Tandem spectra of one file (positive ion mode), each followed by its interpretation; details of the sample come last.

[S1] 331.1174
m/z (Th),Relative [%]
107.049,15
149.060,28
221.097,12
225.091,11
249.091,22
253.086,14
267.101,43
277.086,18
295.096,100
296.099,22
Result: Ion C18H19O6+, likely [M+H]+ of C18H18O6; structure open. tR 171 s.
Annotated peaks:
- 107.049 C7H7O+
- 149.060 C9H9O2+ loss of C9H10O4
- 221.097 C16H13O+ loss of C2H6O5
- 225.091 C15H13O2+ loss of C3H6O4
- 249.091 C17H13O2+ loss of CH6O4
- 253.086 C16H13O3+ loss of C2H6O3
- 267.101 C17H15O3+ loss of CH2O2 + H2O
- 277.086 C18H13O3+ loss of 3 H2O
- 295.096 C18H15O4+ loss of 2 H2O
Ranked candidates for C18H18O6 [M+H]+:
- O=C(O)CCc1ccc(O)c(-c2cc(CCC(=O)O)ccc2O)c1 (0.25)
- O=C(O)CCc1ccc(Oc2cc(CCC(=O)O)ccc2O)cc1 (0.08)
- something else (0.67)

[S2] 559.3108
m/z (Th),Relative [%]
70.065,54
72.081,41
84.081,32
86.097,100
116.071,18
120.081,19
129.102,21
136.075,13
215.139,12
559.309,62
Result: Low-mass fragments fit 116.071 C5H10NO2+, 86.097 C5H12N+, 84.081 C5H10N+, 72.081 C4H10N+, 70.065 C4H8N+. tR 172 s.

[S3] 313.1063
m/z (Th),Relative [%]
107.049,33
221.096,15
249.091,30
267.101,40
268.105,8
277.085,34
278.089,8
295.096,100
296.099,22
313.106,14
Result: Ion C18H17O5+, likely [M+H]+ of C18H16O5; structure open. tR 172 s.
Annotated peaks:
- 107.049 C7H7O+
- 221.096 C16H13O+ loss of C2H4O4
- 249.091 C17H13O2+ loss of CH2O2 + H2O
- 267.101 C17H15O3+ loss of CH2O2
- 277.085 C18H13O3+ loss of 2 H2O
- 295.096 C18H15O4+ loss of H2O
- 313.106 precursor

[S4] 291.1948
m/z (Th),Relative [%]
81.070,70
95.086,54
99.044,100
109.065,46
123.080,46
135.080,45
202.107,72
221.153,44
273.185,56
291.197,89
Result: Neutral losses: H2O to 273.185. Low-mass fragments fit 95.086 C7H11+, 81.070 C6H9+. tR 172 s.

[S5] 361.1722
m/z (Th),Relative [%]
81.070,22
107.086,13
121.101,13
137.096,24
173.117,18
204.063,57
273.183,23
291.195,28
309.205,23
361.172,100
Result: Ion formula probably C17H26N2NaO5+. Another ion of the same compound would help confirm this. tR 173 s.
Annotated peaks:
- 81.070 C6H9+
- 107.086 C8H11+
- 121.101 C9H13+
- 137.096 C9H13O+
- 173.117 C9H17O3+ loss of C8H9N2NaO2
- 204.063 C9H11NNaO3+ loss of C8H15NO2
- 273.183 C16H26NaO2+ loss of CN2O3
- 361.172 precursor

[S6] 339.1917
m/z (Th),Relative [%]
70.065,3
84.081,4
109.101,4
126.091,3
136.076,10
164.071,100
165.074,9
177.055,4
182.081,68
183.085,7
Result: Ion formula probably C20H28NaO3+. Another ion of the same compound would help confirm this. Much of the strong signal is not assigned to this ion. tR 173 s.

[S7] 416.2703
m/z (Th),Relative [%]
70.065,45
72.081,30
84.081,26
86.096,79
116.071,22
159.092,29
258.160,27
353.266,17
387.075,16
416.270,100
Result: Low-mass fragments fit 116.071 C5H10NO2+, 86.096 C5H12N+, 84.081 C5H10N+, 72.081 C4H10N+, 70.065 C4H8N+. tR 173 s.

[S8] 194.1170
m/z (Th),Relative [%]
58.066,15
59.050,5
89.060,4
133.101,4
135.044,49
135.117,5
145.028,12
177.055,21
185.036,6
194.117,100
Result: Ion formula probably C11H16NO2+. tR 174 s.
Annotated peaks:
- 58.066 C3H8N+ loss of C8H8O2
- 59.050 C3H7O+ loss of C8H9NO
- 133.101 C10H13+ loss of CH3NO2
- 135.044 C8H7O2+ loss of C3H9N
- 135.117 C10H15+ loss of CHNO2
- 194.117 precursor
Ranked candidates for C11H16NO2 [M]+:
- (4-carboxyphenyl)methyl-trimethylazanium, C[N+](C)(C)Cc1ccc(C(=O)O)cc1 (0.16)
- something else (0.84)

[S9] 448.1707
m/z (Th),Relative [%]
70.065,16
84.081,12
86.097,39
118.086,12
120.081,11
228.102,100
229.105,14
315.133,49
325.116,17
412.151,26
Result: Ion formula probably C24H27NNaO6+. Another ion of the same compound would help confirm this. tR 174 s.
Annotated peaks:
- 70.065 C4H8N+
- 84.081 C5H10N+
- 86.097 C5H12N+
- 118.086 C5H12NO2+
- 228.102 C14H14NO2+
- 315.133 C20H20NaO2+ loss of C4H7NO4

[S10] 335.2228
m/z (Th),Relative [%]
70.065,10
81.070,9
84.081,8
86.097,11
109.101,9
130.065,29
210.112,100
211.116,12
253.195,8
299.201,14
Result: Neutral losses: 2 H2O to 299.201. Low-mass fragments fit 130.065 C9H8N+, 109.101 C8H13+, 86.097 C5H12N+, 84.081 C5H10N+, 81.070 C6H9+, 70.065 C4H8N+. tR 174 s.

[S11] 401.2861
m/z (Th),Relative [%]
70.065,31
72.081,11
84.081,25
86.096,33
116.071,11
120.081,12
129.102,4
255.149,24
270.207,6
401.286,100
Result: Low-mass fragments fit 116.071 C5H10NO2+, 86.096 C5H12N+, 84.081 C5H10N+, 72.081 C4H10N+, 70.065 C4H8N+. tR 175 s.

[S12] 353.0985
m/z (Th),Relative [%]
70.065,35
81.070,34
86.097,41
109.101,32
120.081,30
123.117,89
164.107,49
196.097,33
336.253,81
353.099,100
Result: Low-mass fragments fit 123.117 C9H15+, 109.101 C8H13+, 86.097 C5H12N+, 81.070 C6H9+, 70.065 C4H8N+. tR 175 s.

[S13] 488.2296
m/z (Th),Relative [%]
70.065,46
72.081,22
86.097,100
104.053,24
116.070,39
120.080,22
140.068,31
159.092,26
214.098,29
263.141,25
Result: Tentatively NC(Cc1c[nH]c2ccccc12)C(=O)NC(Cc1c[nH]c2ccccc12)C(=O)N1CCCC1C(=O)O or a related isomer (C27H29N5O4, [M+H]+). A better scan would help confirm this. tR 176 s.
Annotated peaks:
- 70.065 C4H8N+
- 72.081 C4H10N+
- 86.097 C5H12N+
- 116.070 C5H10NO2+
- 140.068 C5H8N4O+•
- 159.092 C10H11N2+
- 214.098 C12H12N3O+
- 263.141 C14H19N2O3+
Ranked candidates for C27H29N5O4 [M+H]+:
- NC(Cc1c[nH]c2ccccc12)C(=O)NC(Cc1c[nH]c2ccccc12)C(=O)N1CCCC1C(=O)O (0.67)
- something else (0.33)

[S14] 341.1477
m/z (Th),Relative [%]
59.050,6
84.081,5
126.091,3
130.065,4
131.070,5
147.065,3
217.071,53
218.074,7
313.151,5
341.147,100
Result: Ion C17H22N2NaO4+, likely [M+Na]+ of C17H22N2O4; structure open. Another ion of the same compound would help confirm this. tR 177 s.
Annotated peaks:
- 59.050 C3H7O+
- 84.081 C5H10N+
- 126.091 C7H12NO+
- 130.065 C9H8N+
- 131.070 C6H11O3+
- 147.065 C6H11O4+ loss of C11H11N2Na
- 217.071 C10H12NNaO3+•
- 313.151 C16H22N2NaO3+ loss of CO
- 341.147 precursor

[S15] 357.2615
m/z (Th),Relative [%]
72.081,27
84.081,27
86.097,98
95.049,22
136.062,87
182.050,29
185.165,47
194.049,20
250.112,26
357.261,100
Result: Low-mass fragments fit 86.097 C5H12N+, 84.081 C5H10N+, 72.081 C4H10N+. tR 177 s.

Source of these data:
Organism: Mus musculus
Instrument: Q Exactive
Material: feces
Strain: C57BL/6N
Method: C18 UHPLC, Q Exactive, positive mode
Project: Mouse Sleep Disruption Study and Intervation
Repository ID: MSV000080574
